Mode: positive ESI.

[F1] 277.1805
57.0708 12 "C4H9+",
179.1072 9 "C11H15O2+",
235.1699 100 "C15H23O2+",
277.1805 96 "C17H25O3+ (precursor)"
Interpretation: Tentatively (2,6-ditert-butyl-4-formylphenyl) acetate, CC(=O)Oc1c(C(C)(C)C)cc(C=O)cc1C(C)(C)C or a related isomer (C17H24O3, [M+H]+). Observed at 14.2 min.
Structure candidates for C17H24O3 [M+H]+, most likely first: (2,6-ditert-butyl-4-formylphenyl) acetate, CC(=O)Oc1c(C(C)(C)C)cc(C=O)cc1C(C)(C)C, p=0.35; (2,4-ditert-butyl-6-formylphenyl) acetate, CC(=O)Oc1c(C=O)cc(C(C)(C)C)cc1C(C)(C)C, p=0.05; (3,6-ditert-butyl-2-formylphenyl) acetate, CC(=O)Oc1c(C(C)(C)C)ccc(C(C)(C)C)c1C=O, p=0.03; CC(=O)OC=C1C=C(C(C)(C)C)C(=O)C(C(C)(C)C)=C1, p=0.03; something else, p=0.54

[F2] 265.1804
57.0708 27 "C4H9+",
69.0707 4 "C5H9+",
72.9841 2,
90.1251 2,
135.1171 2 "C10H15+",
140.9991 2,
149.0967 3 "C10H13O+",
155.1900 2,
184.8756 2,
209.1176 23 "C12H17O3+",
222.2522 2,
241.2769 2,
247.1700 2 "C16H23O2+",
265.1800 100 "C16H25O3+ (precursor)"
Interpretation: Likely formula C16H24O3 ([M+H]+, ion C16H25O3+). Observed at 14.0 min.

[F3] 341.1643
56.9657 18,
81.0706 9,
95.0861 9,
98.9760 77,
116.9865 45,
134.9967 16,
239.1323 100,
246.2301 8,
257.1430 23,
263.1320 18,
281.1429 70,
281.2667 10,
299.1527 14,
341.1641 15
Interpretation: Likely calcium adduct ion: CaC16H29O5+. Observed at 15.0 min.

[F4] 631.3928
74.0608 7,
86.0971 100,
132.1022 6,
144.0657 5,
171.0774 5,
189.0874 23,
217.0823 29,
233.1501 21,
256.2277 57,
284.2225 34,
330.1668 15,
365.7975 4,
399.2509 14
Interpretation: By mass alone: 171.0774 C7H11N2O3+, 144.0657 C6H10NO3+, 132.1022 C6H14NO2+, 86.0971 C5H12N+. Ranked ion formulas (unconfirmed): C30H55N4O10+ (score 0.10, explains 80%). Observed at 14.6 min.

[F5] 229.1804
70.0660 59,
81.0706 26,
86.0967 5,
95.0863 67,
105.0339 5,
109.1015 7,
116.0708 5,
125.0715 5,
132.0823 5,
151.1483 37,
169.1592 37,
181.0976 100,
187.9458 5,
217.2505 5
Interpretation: Neutral losses: C2H4O2 to 169.1592. By mass alone: 169.1592 C11H21O+, 151.1483 C11H19+, 109.1015 C8H13+, 95.0863 C7H11+, 81.0706 C6H9+. Observed at 14.4 min.

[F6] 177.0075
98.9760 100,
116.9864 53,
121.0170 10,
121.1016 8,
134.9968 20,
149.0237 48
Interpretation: Likely calcium adduct ion: CaC4H9O5+. Observed at 14.4 min.

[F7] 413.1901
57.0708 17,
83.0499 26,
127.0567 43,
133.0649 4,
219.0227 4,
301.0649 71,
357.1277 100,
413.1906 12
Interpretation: Neutral losses: C4H8 to 357.1277. By mass alone: 83.0499 C5H7O+. Observed at 14.0 min.

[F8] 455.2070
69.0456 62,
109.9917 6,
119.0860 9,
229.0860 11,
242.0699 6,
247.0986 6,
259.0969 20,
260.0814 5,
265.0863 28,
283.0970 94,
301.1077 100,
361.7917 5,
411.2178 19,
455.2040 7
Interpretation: Neutral losses: CO2 to 411.2178. By mass alone: 119.0860 C9H11+. Observed at 14.0 min.

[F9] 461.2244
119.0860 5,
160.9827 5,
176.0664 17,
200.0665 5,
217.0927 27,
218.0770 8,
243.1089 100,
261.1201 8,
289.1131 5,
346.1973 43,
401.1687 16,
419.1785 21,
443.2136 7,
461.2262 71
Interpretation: Neutral losses: C3H6 to 419.1785. By mass alone: 119.0860 C9H11+. Observed at 14.0 min.

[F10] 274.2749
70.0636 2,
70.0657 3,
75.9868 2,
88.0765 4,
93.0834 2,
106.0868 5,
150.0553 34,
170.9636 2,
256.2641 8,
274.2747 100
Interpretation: The ion is C16H36NO2+. Observed at 14.2 min.

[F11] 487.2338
229.0863 12 "C14H13O3+",
241.0863 5 "C15H13O3+",
242.0702 4,
259.0974 9 "C15H15O4+",
265.0866 10 "C17H13O3+",
283.0972 79 "C17H15O4+",
301.1078 100 "C17H17O5+",
393.2073 10 "C25H29O4+",
411.2177 22 "C25H31O5+",
455.2076 18 "C26H31O7+",
473.2162 9
Interpretation: Ion formula probably C27H35O8+. Observed at 14.0 min.

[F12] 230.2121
57.0709 15 "C4H9+",
58.0661 76 "C3H8N+",
62.0610 21 "C2H8NO+",
71.0863 6 "C5H11+",
72.0453 10 "C3H6NO+",
85.1019 6 "C6H13+",
184.2065 8 "C12H26N+",
202.2171 100 "C12H28NO+",
212.2015 39 "C13H26NO+",
212.2380 6,
230.2121 64 "C13H28NO2+ (precursor)"
Interpretation: Likely formula C13H27NO2 ([M+H]+, ion C13H28NO2+). Observed at 14.3 min.

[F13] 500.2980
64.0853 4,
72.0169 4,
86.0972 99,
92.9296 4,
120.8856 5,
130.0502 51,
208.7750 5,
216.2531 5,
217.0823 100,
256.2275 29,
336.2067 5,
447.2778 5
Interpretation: By mass alone: 130.0502 C5H8NO3+, 86.0972 C5H12N+. Observed at 13.9 min.

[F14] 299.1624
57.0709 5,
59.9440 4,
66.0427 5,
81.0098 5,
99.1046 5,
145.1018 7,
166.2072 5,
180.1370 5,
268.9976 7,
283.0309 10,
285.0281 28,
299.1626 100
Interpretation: The ion is C17H24NaO3+. Another ion of the same compound would help confirm this. Observed at 14.2 min.

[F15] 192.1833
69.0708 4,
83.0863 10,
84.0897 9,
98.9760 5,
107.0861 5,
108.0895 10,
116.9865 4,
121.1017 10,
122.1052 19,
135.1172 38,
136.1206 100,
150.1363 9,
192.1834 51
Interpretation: Ion formula probably C14H23+. The selected precursor is its M+1 isotope peak. Observed at 13.9 min.

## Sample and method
Sample origin: Pseudomonas baetica
MS platform: Q Exactive
Preparation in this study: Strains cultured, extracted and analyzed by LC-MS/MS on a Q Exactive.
Run details: strain: 04-6(1)
Title: Tiny Earth JGI strains Batch 1
Tags: Tiny Earth, JGI, Antibiotic Discovery
MassIVE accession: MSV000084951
